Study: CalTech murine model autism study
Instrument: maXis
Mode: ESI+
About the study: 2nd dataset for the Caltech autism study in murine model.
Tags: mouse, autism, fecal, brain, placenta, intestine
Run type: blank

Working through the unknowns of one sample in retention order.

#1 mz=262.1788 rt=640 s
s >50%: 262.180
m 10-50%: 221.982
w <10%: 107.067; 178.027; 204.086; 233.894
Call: Ion formula probably C16H24NO2+. This scan alone may not settle the call.

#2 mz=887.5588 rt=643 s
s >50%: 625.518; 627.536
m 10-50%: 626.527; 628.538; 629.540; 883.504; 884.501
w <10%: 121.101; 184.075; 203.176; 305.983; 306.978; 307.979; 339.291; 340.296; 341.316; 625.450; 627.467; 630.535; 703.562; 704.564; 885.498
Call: A weak lead: PI 38:4, C47H83O13P, [M+H]+. Confidence 0.57.

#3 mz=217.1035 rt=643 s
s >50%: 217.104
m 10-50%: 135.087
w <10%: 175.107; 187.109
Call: Likely inorganic or metal-containing ion. This scan alone may not settle the call. Confidence 0.52.
